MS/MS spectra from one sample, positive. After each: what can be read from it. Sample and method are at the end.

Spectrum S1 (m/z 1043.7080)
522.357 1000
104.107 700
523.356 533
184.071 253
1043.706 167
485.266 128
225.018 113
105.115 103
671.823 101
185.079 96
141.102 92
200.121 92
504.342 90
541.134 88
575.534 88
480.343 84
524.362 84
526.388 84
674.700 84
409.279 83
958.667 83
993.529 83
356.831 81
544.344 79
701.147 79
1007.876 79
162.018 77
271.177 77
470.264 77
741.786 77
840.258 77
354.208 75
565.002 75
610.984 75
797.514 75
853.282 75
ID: The ion is C52H105N2O14P2+. This scan alone may not settle the call. Some main peaks are unassigned, so the spectrum may be mixed. Retention 7.1 min.

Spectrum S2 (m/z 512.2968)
184.073 1000
327.289 499 (C20H39O3+)
510.353 166
328.288 164
104.108 158 (C5H14NO+)
185.076 148
124.998 78 (C2H6O4P+)
155.011 73
340.286 66 (C20H38NO3+)
492.339 59
173.022 56
253.254 44 (C17H33O+)
ID: Probably LPS 17:0, C23H46NO9P, as [M+H]+. Estimated probability 0.88. Retention 7.1 min.

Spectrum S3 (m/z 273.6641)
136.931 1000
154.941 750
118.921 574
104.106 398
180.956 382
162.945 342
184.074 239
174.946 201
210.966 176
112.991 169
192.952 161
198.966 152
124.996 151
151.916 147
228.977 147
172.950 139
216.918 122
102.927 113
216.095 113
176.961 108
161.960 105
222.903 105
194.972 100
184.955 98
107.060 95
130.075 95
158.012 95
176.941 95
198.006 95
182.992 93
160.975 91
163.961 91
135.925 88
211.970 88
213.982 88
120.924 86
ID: Likely inorganic or metal-containing ion. Estimated probability 0.80. Retention 7.2 min.

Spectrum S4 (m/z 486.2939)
443.250 1000 (C21H41NaO6P+ (loss of C2H5N))
445.262 239
444.253 210
155.010 180
176.995 172
486.293 159 (C23H46NNaO6P+ precursor)
313.272 132 (C19H37O3+)
120.966 115
111.099 90
136.931 87
407.079 85
446.276 85
379.177 83
426.433 79
373.459 73
441.289 73
154.939 71
246.934 69
173.027 66
210.965 66
384.001 66
408.176 66
162.915 65
260.970 63
380.787 63
158.987 62
364.293 62
145.999 61 (C4H5NO3P+)
195.000 59
203.150 59
232.980 59
444.082 58
276.859 57
475.486 57
479.242 57
280.270 55
ID: Ion formula probably C23H46NNaO6P+. Estimated probability 0.55. Retention 7.2 min.

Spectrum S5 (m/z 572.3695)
184.072 1000
104.107 266 (C5H14NO+)
511.282 186
572.371 134 (C30H55NO7P+ precursor)
105.111 123
146.987 114
396.694 112
512.285 110
467.716 109
185.066 105
399.080 105
508.896 105
154.945 103
448.409 99
471.857 99
346.878 98
334.878 94
456.881 94
201.096 92
206.912 92
507.187 92
136.939 90
194.996 90
327.086 89
376.952 89
315.865 87
424.955 87
469.210 87
469.659 87
513.296 87 (C27H46O7P+ (loss of C3H9N))
460.965 85
405.158 83
485.262 83 (C25H42O7P+ (loss of C5H13N))
457.196 80
475.413 80
435.892 78
ID: Ion formula probably C30H55NO7P+. Estimated probability 0.74. Retention 7.3 min.

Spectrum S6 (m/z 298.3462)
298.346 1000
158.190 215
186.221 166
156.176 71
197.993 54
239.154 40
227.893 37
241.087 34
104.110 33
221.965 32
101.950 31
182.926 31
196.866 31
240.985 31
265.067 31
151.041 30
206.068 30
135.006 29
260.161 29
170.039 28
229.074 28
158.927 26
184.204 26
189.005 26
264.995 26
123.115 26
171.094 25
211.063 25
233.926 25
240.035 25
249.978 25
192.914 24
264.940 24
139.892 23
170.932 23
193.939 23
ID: The ion is C20H44N+. Retention 7.3 min.

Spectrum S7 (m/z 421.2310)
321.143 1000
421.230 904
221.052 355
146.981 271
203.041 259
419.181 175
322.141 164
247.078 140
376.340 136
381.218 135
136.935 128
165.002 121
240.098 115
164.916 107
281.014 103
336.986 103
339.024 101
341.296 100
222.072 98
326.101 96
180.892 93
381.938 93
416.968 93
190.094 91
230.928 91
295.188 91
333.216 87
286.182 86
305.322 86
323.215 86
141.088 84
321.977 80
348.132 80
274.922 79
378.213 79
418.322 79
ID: Tentatively Tri(butoxyethyl)phosphate, CCCCOCCOP(=O)(OCCOCCCC)OCCOCCCC (C18H39O7P, [M+Na]+). Retention 7.4 min.

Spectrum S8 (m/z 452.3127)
280.299 1000 (C19H38N+)
298.310 275 (C19H40NO+)
281.304 268
378.272 137
155.009 93 (C3H8O5P+)
452.307 85 (C22H47NO6P+ precursor)
434.301 79 (C22H45NO5P+ (loss of H2O))
299.311 73
410.342 58
98.985 53 (H4O4P+)
323.229 52
194.896 41
ID: Probably LPE O-17:1, C22H46NO6P, as [M+H]+. Estimated probability 0.87. Retention 7.4 min.

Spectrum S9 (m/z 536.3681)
184.073 1000
536.363 300
104.109 181
353.305 119 (C22H41O3+)
186.082 116
518.358 116 (C27H53NO6P+ (loss of H2O))
447.210 96
277.131 84
281.084 79
298.083 75
152.034 74 (C7H6NO3+)
413.092 74
487.504 74
430.223 72
109.096 71
102.057 69
159.904 69
440.421 69
534.477 67
167.075 65
214.906 65
429.204 65
448.025 65
477.568 65
524.253 65
519.355 62
283.958 61
404.862 61
136.920 59
188.911 59
197.981 59
168.955 58
440.141 58
216.906 57
227.166 57
375.733 57
ID: A weak lead: LPC 19:1, C27H54NO7P, [M+H]+. Estimated probability 0.64. Retention 7.4 min.

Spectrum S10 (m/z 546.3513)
146.981 1000 (C2H5NaO4P+)
341.303 909 (C21H41O3+)
487.277 528 (C23H45NaO7P+ (loss of C3H9N))
184.074 337
488.279 199
546.349 198 (C26H54NNaO7P+ precursor)
342.308 136
207.998 118
443.261 117
109.104 104
361.153 98
343.318 85 (C21H43O3+)
147.986 80
216.979 76
295.991 76
153.133 75
453.043 75
104.111 72
455.733 72
456.426 71
424.901 69
359.240 67
463.995 67
185.076 66
248.934 66
285.277 66 (C18H37O2+)
257.954 64
346.022 64
471.286 64
254.954 63
207.058 62
304.963 62
339.886 62
157.023 60
258.111 60
224.919 59
ID: Probably LPC 18:0, C26H54NO7P, as [M+Na]+. Estimated probability 0.77. Retention 7.4 min.

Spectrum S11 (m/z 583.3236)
155.010 1000 (C3H8O5P+)
341.304 542 (C21H41O3+)
342.305 172
98.985 142 (H4O4P+)
478.227 130
317.062 129 (C9H18O10P+)
184.072 115
477.228 105
267.268 104 (C18H35O+)
156.012 97
213.961 97
285.963 93
268.271 82
353.650 77
468.214 76
557.198 69
241.973 66
254.015 66
421.271 65 (C21H42O6P+)
468.732 62
534.259 61
316.122 60
459.221 60
465.245 59
495.240 58
520.263 57
580.198 54
452.974 52
458.197 52
538.217 52
263.979 51
318.332 51
496.235 51
536.255 51
550.801 51
308.944 50
ID: A weak lead: LPI 18:0, C27H53O12P, [M+H-H2O]+. Estimated probability 0.56. Retention 7.5 min.

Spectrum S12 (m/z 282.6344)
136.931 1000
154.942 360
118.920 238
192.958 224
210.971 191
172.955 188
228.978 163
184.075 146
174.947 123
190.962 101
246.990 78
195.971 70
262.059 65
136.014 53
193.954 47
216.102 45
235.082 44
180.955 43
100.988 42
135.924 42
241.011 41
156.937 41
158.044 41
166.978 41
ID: Likely inorganic or metal-containing ion. Estimated probability 0.80. Retention 7.6 min.

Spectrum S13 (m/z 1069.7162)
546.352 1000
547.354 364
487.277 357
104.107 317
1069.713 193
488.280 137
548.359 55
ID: The ion is C52H108N2NaO14P2+. Some main peaks are unassigned, so the spectrum may be mixed. Retention 7.6 min.

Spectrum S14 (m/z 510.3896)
184.072 1000
104.107 912 (C5H14NO+)
510.391 791 (C26H57NO6P+ precursor)
125.001 277 (C2H6O4P+)
508.331 233
507.328 189
338.300 116
166.063 91 (C5H13NO3P+)
185.076 68
278.290 55
105.112 50
367.320 47 (C23H43O3+)
351.683 47
292.292 44
294.319 42
492.384 42 (C26H55NO5P+ (loss of H2O))
356.318 42
402.046 42
450.256 41
155.010 41 (C3H8O5P+)
449.239 41
ID: A weak lead: LPC O-18:0, C26H56NO6P, [M+H]+. Estimated probability 0.62. Retention 7.8 min.

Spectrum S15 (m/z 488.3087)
445.269 1000 (C21H43NaO6P+ (loss of C2H5N))
176.992 404 (C3H7NaO5P+)
446.268 307
136.929 290
145.996 194
365.303 175 (C21H42NaO3+)
447.276 143
427.256 142 (C21H41NaO5P+ (loss of C2H7NO))
312.325 127 (C20H42NO+)
294.320 123
210.967 121
488.314 102 (C23H48NNaO6P+ precursor)
295.318 100
366.308 98
194.999 93
191.012 92
111.042 74 (C4H8NaO2+)
120.968 74 (C2H2O4P+)
282.928 74
448.247 74
479.246 74
431.523 73
228.976 69
450.272 69
480.709 65
220.029 63
425.176 63
443.224 63
260.022 62
272.927 62
184.965 61
302.892 61
329.281 60
413.233 60
309.950 58
360.259 58
ID: Probably LPE O-18:1, C23H48NO6P, as [M+Na]+. Estimated probability 0.74. Retention 7.8 min.

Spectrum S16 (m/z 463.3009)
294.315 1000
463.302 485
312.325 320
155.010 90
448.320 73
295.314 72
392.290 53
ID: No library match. Ranked ion formulas (unconfirmed): C22H43N2O8+, score 0.11. Retention 7.8 min.

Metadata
Organism or sample type: Homo sapiens
MS platform: maXis
Preparation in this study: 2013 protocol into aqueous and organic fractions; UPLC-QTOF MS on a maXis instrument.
Sample metadata: material: gastrointestinal mucosal biopsy or stool; method: organic extract, maXis
Project: Human dataset
